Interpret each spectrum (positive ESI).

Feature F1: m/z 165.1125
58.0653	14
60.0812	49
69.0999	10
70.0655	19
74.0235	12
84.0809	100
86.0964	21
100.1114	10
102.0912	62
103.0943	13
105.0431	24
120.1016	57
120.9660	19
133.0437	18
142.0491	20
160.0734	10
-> Fragments with one fitting formula: 102.0912 C5H12NO+, 100.1114 C6H14N+, 86.0964 C5H12N+, 84.0809 C5H10N+, 70.0655 C4H8N+, 60.0812 C3H10N+, 58.0653 C3H8N+. Often a marker: 86.0964 (leucine or isoleucine immonium), 84.0809 (lysine or pipecolate immonium), 70.0655 (proline immonium); isomers are possible. No confident formula. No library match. It comes off at 14 s.

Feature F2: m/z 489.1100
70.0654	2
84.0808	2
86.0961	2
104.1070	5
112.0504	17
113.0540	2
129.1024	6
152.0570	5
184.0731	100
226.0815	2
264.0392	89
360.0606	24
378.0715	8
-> Fragments with one fitting formula: 129.1024 C6H13N2O+, 112.0504 C4H6N3O+, 104.1070 C5H14NO+. No confident formula. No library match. It comes off at 19 s.

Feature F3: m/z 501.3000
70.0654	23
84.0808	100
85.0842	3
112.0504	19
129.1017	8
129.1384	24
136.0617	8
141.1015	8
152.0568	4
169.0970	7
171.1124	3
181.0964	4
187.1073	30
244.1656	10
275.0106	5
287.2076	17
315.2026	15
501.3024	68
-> Likely formula C22H40N6O7 ([M+H]+, ion C22H41N6O7+). It comes off at 20 s.
Structure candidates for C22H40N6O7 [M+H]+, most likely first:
- CC(NC(=O)C1CCCN1C(=O)C(C)NC(=O)C(CO)NC(=O)C(N)CCCCN(C)C)C(=O)O (in silico) 0.14
- none of these 0.86
Peak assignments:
- 501.3024: precursor
- 315.2026: C14H27N4O4+
- 287.2076: C13H27N4O3+
- 244.1656: C11H22N3O3+
- 187.1073: C8H15N2O3+
- 181.0964: C9H13N2O2+
- 169.0970: C8H13N2O2+
- 141.1015: C7H13N2O+
- 136.0617: C5H6N5+
- 129.1384: C7H17N2+
- 129.1017: C6H13N2O+
- 112.0504: C4H6N3O+
- 84.0808: C5H10N+
- 70.0654: C4H8N+

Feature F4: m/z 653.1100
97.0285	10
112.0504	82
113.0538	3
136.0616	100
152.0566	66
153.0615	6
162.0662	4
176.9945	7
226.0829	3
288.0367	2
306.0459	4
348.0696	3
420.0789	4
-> Tentatively Nc1ccn(C2OC(COP(=O)(O)OC3C(COP(=O)(O)O)OC(n4cnc5c(N)ncnc54)C3O)C(O)C2O)c(=O)n1 or a related isomer (C19H26N8O14P2, [M+H]+). Class: Pyrimidine nucleotides. It comes off at 22 s.
Structure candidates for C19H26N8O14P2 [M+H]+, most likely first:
- Nc1ccn(C2OC(COP(=O)(O)OC3C(CO)OC(n4cnc5c(N)ncnc54)C3OP(=O)(O)O)C(O)C2O)c(=O)n1 0.11
- Nc1ccn(C2OC(COP(=O)(O)OC3C(COP(=O)(O)O)OC(n4cnc5c(N)ncnc54)C3O)C(O)C2O)c(=O)n1 0.10
- Nc1ccn(C2OC(COP(=O)(O)OC3C(CO)OC(n4cnc5c(N)ncnc54)C3O)C(OP(=O)(O)O)C2O)c(=O)n1 0.07
- Nc1ccn(C2OC(COP(=O)(O)OC3C(O)C(COP(=O)(O)O)OC3n3cnc4c(N)ncnc43)C(O)C2O)c(=O)n1 0.03
- none of these 0.69
Peak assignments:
- 176.9945: C5H6O5P+
- 162.0662: C8H8N3O+
- 152.0566: C5H6N5O+
- 136.0616: C5H6N5+
- 112.0504: C4H6N3O+
- 97.0285: C5H5O2+

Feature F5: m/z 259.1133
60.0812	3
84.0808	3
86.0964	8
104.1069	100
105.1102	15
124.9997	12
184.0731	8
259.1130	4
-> The ion is C8H21NO6P+. The selected precursor is its M+1 isotope peak. It comes off at 23 s.

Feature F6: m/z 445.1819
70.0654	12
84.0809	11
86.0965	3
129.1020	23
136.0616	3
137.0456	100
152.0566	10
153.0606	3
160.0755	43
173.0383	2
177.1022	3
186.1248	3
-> Candidate ion formulas, none certain: C20H25N6O6+ 0.50. The first would be C20H24N6O6 as [M+H]+. Assuming C20H25N6O6+: fragment formulas: 160.0755 C10H10NO+, 152.0566 C5H6N5O+, 137.0456 C5H5N4O+, 129.1020 C6H13N2O+, 84.0809 C5H10N+, 70.0654 C4H8N+. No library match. It comes off at 26 s.

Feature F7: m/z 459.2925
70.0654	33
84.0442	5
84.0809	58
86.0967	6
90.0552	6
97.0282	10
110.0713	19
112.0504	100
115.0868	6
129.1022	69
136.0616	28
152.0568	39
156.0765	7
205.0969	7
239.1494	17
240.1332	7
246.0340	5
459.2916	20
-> Fragments with one fitting formula: 156.0765 C6H10N3O2+, 136.0616 C5H6N5+, 129.1022 C6H13N2O+, 115.0868 C5H11N2O+, 112.0504 C4H6N3O+, 110.0713 C5H8N3+, 97.0282 C5H5O2+, 90.0552 C3H8NO2+, 86.0967 C5H12N+, 84.0809 C5H10N+, 84.0442 C4H6NO+, 70.0654 C4H8N+. Often a marker: 136.0616 (protonated adenine), 110.0713 (histidine immonium), 84.0809 (lysine or pipecolate immonium); isomers are possible. No confident formula. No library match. It comes off at 27 s.

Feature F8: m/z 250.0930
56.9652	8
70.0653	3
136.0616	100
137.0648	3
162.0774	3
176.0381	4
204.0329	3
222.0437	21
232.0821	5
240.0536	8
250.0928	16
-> The ion is C10H12N5O3+. It comes off at 27 s.
Structure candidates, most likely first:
- Adenosine, Nc1ncnc2c1ncn2C1OC(CO)C(O)C1O as [M+H-H2O]+ 0.30
- Nc1ncnc2c1ncn2C1OC(CO)=CC1O as [M+H]+ 0.07
- 5-(6-aminopurin-9-yl)-3-hydroxyoxolane-2-carbaldehyde, Nc1ncnc2c1ncn2C1CC(O)C(C=O)O1 as [M+H]+ 0.05
- none of these 0.58
Peak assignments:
- 250.0928: precursor
- 232.0821: C10H10N5O2+ (H2O lost)
- 136.0616: C5H6N5+

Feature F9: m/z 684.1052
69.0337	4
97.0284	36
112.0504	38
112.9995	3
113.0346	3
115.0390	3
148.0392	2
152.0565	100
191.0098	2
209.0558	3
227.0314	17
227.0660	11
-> Fragments with one fitting formula: 112.0504 C4H6N3O+, 97.0284 C5H5O2+. No confident formula. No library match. It comes off at 28 s.

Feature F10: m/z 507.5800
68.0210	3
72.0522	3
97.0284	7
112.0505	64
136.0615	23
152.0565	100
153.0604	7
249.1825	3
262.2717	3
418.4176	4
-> Fragments with one fitting formula: 136.0615 C5H6N5+, 112.0505 C4H6N3O+, 97.0284 C5H5O2+. Often a marker: 136.0615 (protonated adenine); isomers are possible. No confident formula. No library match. It comes off at 33 s.

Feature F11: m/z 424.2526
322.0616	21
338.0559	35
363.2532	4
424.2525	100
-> The ion is C18H35N5NaO5+. This ion alone may not settle the call. It comes off at 41 s.

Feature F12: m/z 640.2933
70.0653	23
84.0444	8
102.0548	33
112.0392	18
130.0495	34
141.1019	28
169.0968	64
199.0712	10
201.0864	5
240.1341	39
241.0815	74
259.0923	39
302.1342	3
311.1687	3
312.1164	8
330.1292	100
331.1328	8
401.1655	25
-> Fragments with one fitting formula: 169.0968 C8H13N2O2+, 141.1019 C7H13N2O+, 130.0495 C5H8NO3+, 112.0392 C5H6NO2+, 102.0548 C4H8NO2+, 84.0444 C4H6NO+, 70.0653 C4H8N+. Often a marker: 70.0653 (proline immonium); isomers are possible. No confident formula. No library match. It comes off at 135 s.

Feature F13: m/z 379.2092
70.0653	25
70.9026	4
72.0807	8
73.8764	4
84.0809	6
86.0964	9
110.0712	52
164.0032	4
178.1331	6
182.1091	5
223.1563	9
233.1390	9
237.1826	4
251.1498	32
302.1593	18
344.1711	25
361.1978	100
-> Fragments with one fitting formula: 110.0712 C5H8N3+, 86.0964 C5H12N+, 84.0809 C5H10N+, 72.0807 C4H10N+, 70.0653 C4H8N+. Often a marker: 110.0712 (histidine immonium), 70.0653 (proline immonium); isomers are possible. Candidate ion formulas, none certain: C17H27N6O4+ 0.26. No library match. It comes off at 149 s.

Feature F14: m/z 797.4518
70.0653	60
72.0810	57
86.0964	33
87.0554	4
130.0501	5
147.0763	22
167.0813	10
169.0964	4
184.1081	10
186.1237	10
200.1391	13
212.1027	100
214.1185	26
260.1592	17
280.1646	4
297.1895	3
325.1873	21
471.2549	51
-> Likely formula C35H60N10O11 ([M+H]+, ion C35H61N10O11+). It comes off at 183 s.
Peak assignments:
- 280.1646: C14H22N3O3+
- 214.1185: C9H16N3O3+
- 212.1027: C9H14N3O3+
- 200.1391: C9H18N3O2+
- 186.1237: C8H16N3O2+
- 184.1081: C8H14N3O2+
- 169.0964: C8H13N2O2+
- 167.0813: C8H11N2O2+
- 147.0763: C5H11N2O3+
- 130.0501: C5H8NO3+
- 86.0964: C5H12N+
- 72.0810: C4H10N+
- 70.0653: C4H8N+

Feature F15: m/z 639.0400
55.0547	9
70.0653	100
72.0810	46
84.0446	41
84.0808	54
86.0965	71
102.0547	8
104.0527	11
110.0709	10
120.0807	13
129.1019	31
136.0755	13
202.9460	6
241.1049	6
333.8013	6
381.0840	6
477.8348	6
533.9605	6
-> Fragments with one fitting formula: 136.0755 C8H10NO+, 129.1019 C6H13N2O+, 120.0807 C8H10N+, 110.0709 C5H8N3+, 102.0547 C4H8NO2+, 86.0965 C5H12N+, 84.0808 C5H10N+, 84.0446 C4H6NO+, 72.0810 C4H10N+, 70.0653 C4H8N+, 55.0547 C4H7+. Often a marker: 86.0965 (leucine or isoleucine immonium), 84.0808 (lysine or pipecolate immonium), 84.0446 (glutamate or glutamine fragment); isomers are possible. No confident formula. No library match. It comes off at 231 s.

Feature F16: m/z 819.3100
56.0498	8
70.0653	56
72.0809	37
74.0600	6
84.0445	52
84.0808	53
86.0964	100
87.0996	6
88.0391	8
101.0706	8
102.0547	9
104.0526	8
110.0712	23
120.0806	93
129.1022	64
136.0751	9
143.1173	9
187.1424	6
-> Fragments with one fitting formula: 129.1022 C6H13N2O+, 120.0806 C8H10N+, 110.0712 C5H8N3+, 102.0547 C4H8NO2+, 101.0706 C4H9N2O+, 88.0391 C3H6NO2+, 86.0964 C5H12N+, 84.0808 C5H10N+, 84.0445 C4H6NO+, 74.0600 C3H8NO+, 72.0809 C4H10N+, 70.0653 C4H8N+, 56.0498 C3H6N+. Often a marker: 120.0806 (phenylalanine immonium), 110.0712 (histidine immonium), 86.0964 (leucine or isoleucine immonium); isomers are possible. No confident formula. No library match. It comes off at 259 s.

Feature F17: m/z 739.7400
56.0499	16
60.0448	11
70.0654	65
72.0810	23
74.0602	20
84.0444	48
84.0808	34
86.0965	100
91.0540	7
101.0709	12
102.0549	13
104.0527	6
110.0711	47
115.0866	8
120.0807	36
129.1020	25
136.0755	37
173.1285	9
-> Fragments with one fitting formula: 173.1285 C8H17N2O2+, 136.0755 C8H10NO+, 129.1020 C6H13N2O+, 120.0807 C8H10N+, 115.0866 C5H11N2O+, 110.0711 C5H8N3+, 102.0549 C4H8NO2+, 101.0709 C4H9N2O+, 91.0540 C7H7+, 86.0965 C5H12N+, 84.0808 C5H10N+, 84.0444 C4H6NO+, 74.0602 C3H8NO+, 72.0810 C4H10N+, 70.0654 C4H8N+, 60.0448 C2H6NO+, 56.0499 C3H6N+. Often a marker: 136.0755 (tyrosine immonium), 120.0807 (phenylalanine immonium), 110.0711 (histidine immonium); isomers are possible. No confident formula. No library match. It comes off at 282 s.

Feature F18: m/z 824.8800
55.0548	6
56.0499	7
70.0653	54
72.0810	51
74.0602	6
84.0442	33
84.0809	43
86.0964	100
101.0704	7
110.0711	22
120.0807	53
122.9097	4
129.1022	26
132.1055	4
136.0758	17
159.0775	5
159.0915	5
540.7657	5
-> Fragments with one fitting formula: 159.0915 C10H11N2+, 136.0758 C8H10NO+, 129.1022 C6H13N2O+, 120.0807 C8H10N+, 110.0711 C5H8N3+, 101.0704 C4H9N2O+, 86.0964 C5H12N+, 84.0809 C5H10N+, 84.0442 C4H6NO+, 74.0602 C3H8NO+, 72.0810 C4H10N+, 70.0653 C4H8N+, 56.0499 C3H6N+, 55.0548 C4H7+. Often a marker: 136.0758 (tyrosine immonium), 120.0807 (phenylalanine immonium), 110.0711 (histidine immonium); isomers are possible. No confident formula. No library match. It comes off at 297 s.

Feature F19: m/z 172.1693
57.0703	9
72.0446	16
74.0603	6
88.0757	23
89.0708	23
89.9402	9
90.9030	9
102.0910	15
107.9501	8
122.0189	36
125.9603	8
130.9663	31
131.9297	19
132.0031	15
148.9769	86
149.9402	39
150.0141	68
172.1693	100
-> Likely formula C10H21NO ([M+H]+, ion C10H22NO+). Much of the strong signal is not assigned to this ion. It comes off at 305 s.

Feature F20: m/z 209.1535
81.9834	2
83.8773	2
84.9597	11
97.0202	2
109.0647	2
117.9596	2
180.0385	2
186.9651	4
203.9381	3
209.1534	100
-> The ion is C13H21O2+. A better scan would help confirm this. It comes off at 306 s.

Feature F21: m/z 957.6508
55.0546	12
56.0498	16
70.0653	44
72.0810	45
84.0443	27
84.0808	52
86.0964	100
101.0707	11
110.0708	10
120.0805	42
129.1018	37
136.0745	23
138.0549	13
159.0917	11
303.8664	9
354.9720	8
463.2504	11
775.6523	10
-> Fragments with one fitting formula: 159.0917 C10H11N2+, 138.0549 C7H8NO2+, 129.1018 C6H13N2O+, 120.0805 C8H10N+, 110.0708 C5H8N3+, 101.0707 C4H9N2O+, 86.0964 C5H12N+, 84.0808 C5H10N+, 84.0443 C4H6NO+, 72.0810 C4H10N+, 70.0653 C4H8N+, 56.0498 C3H6N+, 55.0546 C4H7+. Often a marker: 120.0805 (phenylalanine immonium), 86.0964 (leucine or isoleucine immonium), 84.0808 (lysine or pipecolate immonium); isomers are possible. No confident formula. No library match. It comes off at 313 s.

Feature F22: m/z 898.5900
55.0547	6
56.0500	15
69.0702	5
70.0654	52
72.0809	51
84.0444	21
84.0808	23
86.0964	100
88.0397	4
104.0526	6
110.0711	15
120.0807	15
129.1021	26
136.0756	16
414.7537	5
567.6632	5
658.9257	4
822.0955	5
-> Fragments with one fitting formula: 136.0756 C8H10NO+, 129.1021 C6H13N2O+, 120.0807 C8H10N+, 110.0711 C5H8N3+, 86.0964 C5H12N+, 84.0808 C5H10N+, 84.0444 C4H6NO+, 72.0809 C4H10N+, 70.0654 C4H8N+, 69.0702 C5H9+, 56.0500 C3H6N+, 55.0547 C4H7+. Often a marker: 136.0756 (tyrosine immonium), 86.0964 (leucine or isoleucine immonium), 84.0808 (lysine or pipecolate immonium); isomers are possible. No confident formula. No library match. It comes off at 325 s.

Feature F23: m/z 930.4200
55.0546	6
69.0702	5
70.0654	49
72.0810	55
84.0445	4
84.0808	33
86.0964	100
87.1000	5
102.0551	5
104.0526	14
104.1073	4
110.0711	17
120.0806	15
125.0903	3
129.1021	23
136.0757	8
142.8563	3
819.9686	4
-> Fragments with one fitting formula: 136.0757 C8H10NO+, 129.1021 C6H13N2O+, 120.0806 C8H10N+, 110.0711 C5H8N3+, 102.0551 C4H8NO2+, 86.0964 C5H12N+, 84.0808 C5H10N+, 72.0810 C4H10N+, 70.0654 C4H8N+, 55.0546 C4H7+. Often a marker: 110.0711 (histidine immonium), 86.0964 (leucine or isoleucine immonium), 84.0808 (lysine or pipecolate immonium); isomers are possible. No confident formula. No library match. It comes off at 359 s.

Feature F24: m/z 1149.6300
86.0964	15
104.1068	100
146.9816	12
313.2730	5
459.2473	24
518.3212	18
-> Fragments with one fitting formula: 104.1068 C5H14NO+, 86.0964 C5H12N+. Often a marker: 104.1068 (choline), 86.0964 (leucine or isoleucine immonium); isomers are possible. No confident formula. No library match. It comes off at 374 s.

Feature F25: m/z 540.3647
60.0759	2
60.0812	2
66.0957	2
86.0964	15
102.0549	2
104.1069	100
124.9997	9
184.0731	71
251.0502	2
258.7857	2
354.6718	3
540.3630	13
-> Likely formula C26H54NO8P ([M+H]+, ion C26H55NO8P+). It comes off at 380 s.
Peak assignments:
- 540.3630: precursor
- 184.0731: C5H15NO4P+
- 124.9997: C2H6O4P+
- 104.1069: C5H14NO+
- 86.0964: C5H12N+

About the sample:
Sample origin: Mus musculus
Acquired on: Q Exactive
Preparation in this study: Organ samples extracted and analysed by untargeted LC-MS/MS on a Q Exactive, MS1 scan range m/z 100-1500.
Sex: female
Material: spleen
Study: ABX 3D Mouse Plates 22-28
Keywords: 3DMouse
